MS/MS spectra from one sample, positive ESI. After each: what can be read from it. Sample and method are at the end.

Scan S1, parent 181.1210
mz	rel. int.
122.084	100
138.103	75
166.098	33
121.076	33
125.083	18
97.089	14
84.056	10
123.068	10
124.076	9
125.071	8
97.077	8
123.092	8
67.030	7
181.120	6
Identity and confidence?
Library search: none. No confident formula. Low-mass fragments fit 166.098 C8H12N3O+, 138.103 C7H12N3+, 125.083 C5H9N4+, 125.071 C6H9N2O+, 124.076 C7H10NO+, 123.092 C7H11N2+, 121.076 C7H9N2+, 84.056 C3H6N3+. RT 17 s.

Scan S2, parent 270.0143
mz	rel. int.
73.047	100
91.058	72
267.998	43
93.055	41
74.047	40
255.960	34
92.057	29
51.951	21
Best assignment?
Reads as siloxane background ion. A better scan would help confirm this. Estimated probability 0.93. RT 12 s.

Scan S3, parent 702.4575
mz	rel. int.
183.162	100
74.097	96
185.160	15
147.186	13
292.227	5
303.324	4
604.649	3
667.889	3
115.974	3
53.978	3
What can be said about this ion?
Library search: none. Formula candidates: C40H64NO9+ 0.55. If right, neutral C40H63NO9, [M+H]+. If C40H64NO9+: main product ions: 292.227 C18H30NO2+, 74.097 C4H12N+. RT 21 s.

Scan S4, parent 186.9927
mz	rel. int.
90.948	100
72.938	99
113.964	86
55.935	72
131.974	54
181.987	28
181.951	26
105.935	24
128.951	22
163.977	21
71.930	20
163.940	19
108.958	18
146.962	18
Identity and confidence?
Reads as inorganic or metal-containing ion. Estimated probability 0.80. RT 21 s.

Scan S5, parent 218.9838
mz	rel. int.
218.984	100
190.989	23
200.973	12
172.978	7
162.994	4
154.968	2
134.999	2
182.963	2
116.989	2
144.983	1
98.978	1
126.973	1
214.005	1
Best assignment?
Reads as inorganic or metal-containing ion. A better scan would help confirm this. Estimated probability 0.78. RT 31 s.

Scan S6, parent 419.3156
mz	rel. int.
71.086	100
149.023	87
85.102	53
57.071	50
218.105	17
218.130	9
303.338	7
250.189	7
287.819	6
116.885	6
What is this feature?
Likely formula C26H42O4 ([M+H]+, ion C26H43O4+). Likely class: Benzene and substituted derivatives. Estimated probability 0.96. RT 25 s.
Ranked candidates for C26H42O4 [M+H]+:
- 30% Diisononyl phthalate, CC(C)CCCCCCOC(=O)c1ccccc1C(=O)OCCCCCCC(C)C
- 5% Bis(3,5,5-trimethylhexyl) phthalate, CC(CCOC(=O)c1ccccc1C(=O)OCCC(C)CC(C)(C)C)CC(C)(C)C
- 3% bis(2,4-dimethylheptyl) benzene-1,2-dicarboxylate, CCCC(C)CC(C)COC(=O)c1ccccc1C(=O)OCC(C)CC(C)CCC
- 62% not listed
Peak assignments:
- 57.071 C4H9+
- 71.086 C5H11+
- 85.102 C6H13+
- 149.023 C8H5O3+

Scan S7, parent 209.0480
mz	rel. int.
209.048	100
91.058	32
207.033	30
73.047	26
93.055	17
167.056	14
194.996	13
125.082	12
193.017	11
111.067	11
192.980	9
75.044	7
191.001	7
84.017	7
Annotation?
Reads as metal adduct ion. Estimated probability 0.97. RT 3 s.

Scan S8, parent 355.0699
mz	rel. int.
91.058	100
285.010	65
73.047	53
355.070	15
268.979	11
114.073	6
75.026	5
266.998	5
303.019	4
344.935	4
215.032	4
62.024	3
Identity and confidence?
Reads as siloxane background ion. Estimated probability 0.95. RT 17 s.

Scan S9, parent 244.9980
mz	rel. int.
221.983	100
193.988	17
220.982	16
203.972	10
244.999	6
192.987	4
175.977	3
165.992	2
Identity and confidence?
Reads as inorganic or metal-containing ion. Estimated probability 0.80. RT 33 s.

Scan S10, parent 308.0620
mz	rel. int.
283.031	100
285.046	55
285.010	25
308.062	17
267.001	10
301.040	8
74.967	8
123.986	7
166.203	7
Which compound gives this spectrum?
Reads as metal adduct ion. Estimated probability 0.62. RT 4 s.

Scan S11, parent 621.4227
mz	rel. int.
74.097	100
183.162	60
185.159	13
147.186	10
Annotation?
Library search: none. Formula candidates: C33H57N4O7+ 0.09. Low-mass fragments fit 74.097 C4H12N+. RT 26 s.

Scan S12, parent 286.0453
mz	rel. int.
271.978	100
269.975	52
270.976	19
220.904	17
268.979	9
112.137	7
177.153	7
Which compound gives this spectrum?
Reads as inorganic or metal-containing ion. A better scan would help confirm this. Estimated probability 0.78. RT 10 s.

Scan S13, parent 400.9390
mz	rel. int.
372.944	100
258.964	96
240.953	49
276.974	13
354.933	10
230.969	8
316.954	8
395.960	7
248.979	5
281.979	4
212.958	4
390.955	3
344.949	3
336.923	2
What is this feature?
Reads as inorganic or metal-containing ion. Estimated probability 0.80. RT 33 s.

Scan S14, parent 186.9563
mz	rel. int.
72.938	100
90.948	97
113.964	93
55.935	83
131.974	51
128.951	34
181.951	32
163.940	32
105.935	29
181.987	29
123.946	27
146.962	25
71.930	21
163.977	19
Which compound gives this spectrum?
Reads as inorganic or metal-containing ion. Estimated probability 0.80. RT 23 s.

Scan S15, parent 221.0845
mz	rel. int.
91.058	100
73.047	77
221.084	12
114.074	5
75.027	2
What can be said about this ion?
Reads as metal adduct ion. Estimated probability 0.97. RT 14 s.

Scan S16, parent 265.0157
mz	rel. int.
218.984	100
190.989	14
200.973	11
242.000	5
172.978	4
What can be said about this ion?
Reads as metal adduct ion. Estimated probability 0.66. RT 32 s.

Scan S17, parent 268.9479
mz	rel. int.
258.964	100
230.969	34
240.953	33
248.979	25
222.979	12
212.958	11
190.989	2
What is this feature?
Reads as inorganic or metal-containing ion. Estimated probability 0.80. RT 32 s.

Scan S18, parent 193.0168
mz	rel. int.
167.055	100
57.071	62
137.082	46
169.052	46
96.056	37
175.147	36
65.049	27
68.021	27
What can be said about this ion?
Reads as siloxane background ion. A better scan would help confirm this. Estimated probability 0.93. RT 12 s.

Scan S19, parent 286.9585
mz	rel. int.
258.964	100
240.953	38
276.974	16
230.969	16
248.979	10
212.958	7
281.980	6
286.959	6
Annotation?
Reads as inorganic or metal-containing ion. Estimated probability 0.80. RT 33 s.

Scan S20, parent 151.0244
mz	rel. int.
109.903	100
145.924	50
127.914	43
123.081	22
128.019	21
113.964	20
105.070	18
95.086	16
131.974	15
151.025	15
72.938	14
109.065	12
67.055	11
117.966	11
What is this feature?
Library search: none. No confident formula. RT 19 s.

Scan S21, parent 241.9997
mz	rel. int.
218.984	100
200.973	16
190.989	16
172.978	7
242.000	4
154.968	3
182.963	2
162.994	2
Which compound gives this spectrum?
Reads as inorganic or metal-containing ion. Estimated probability 0.80. RT 32 s.

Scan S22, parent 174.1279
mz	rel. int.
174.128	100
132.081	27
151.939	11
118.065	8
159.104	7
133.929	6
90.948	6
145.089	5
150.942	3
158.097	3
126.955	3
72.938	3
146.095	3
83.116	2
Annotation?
[M+H]+ of C12H15N, probably 2,2,4-Trimethyl-1,2-dihydroquinoline, CC1=CC(C)(C)Nc2ccccc21. Estimated probability 0.79. RT 23 s.
Ranked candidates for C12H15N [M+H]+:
- 79% 2,2,4-Trimethyl-1,2-dihydroquinoline, CC1=CC(C)(C)Nc2ccccc21
- 21% not listed
Peak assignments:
- 118.065 C8H8N+ (loss of C4H8)
- 132.081 C9H10N+ (loss of C3H6)
- 145.089 C10H11N+•
- 158.097 C11H12N+ (loss of CH4)
- 159.104 C11H13N+•
- 174.128 C12H16N+ precursor

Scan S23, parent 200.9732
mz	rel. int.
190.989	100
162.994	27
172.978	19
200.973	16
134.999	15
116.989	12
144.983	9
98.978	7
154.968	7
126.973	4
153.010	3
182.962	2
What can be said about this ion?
Probably not a sample metabolite as such: calcium adduct ion, CaC8H3NO3+. Estimated probability 0.93. RT 31 s.

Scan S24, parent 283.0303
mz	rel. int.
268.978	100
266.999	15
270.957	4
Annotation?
Reads as inorganic or metal-containing ion. Estimated probability 0.80. RT 8 s.

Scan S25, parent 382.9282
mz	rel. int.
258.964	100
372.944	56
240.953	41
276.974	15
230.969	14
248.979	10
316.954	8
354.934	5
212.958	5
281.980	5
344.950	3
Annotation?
Reads as inorganic or metal-containing ion. Estimated probability 0.80. RT 32 s.

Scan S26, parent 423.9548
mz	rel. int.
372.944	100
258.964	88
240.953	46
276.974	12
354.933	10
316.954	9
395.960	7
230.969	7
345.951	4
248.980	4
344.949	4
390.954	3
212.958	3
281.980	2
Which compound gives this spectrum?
Reads as inorganic or metal-containing ion. Estimated probability 0.80. RT 32 s.

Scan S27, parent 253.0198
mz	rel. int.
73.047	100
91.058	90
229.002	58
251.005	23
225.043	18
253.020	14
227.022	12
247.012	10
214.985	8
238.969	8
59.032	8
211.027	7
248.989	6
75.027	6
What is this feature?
Probably not a sample metabolite as such: iron adduct ion, FeC7H17O4S+. Estimated probability 0.92. RT 9 s.

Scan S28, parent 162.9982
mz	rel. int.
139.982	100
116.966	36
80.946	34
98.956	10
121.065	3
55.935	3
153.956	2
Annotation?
Reads as inorganic or metal-containing ion. Estimated probability 0.80. RT 21 s.

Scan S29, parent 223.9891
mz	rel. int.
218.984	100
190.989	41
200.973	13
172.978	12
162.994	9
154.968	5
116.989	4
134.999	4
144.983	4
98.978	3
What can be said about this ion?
Reads as metal adduct ion. Estimated probability 0.58. RT 32 s.

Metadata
Source given for the study: environmental samples
Instrument: Q Exactive HF
Preparation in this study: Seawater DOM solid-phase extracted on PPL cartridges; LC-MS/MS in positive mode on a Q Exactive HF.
Material: seawater dissolved organic matter
Extract: PPL solid-phase extraction
Method: LC-MS/MS positive mode, Q Exactive HF
Setting: ocean cast 36
Data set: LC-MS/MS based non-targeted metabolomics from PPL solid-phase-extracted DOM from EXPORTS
Keywords: DOM, LC-MS/MS
Repository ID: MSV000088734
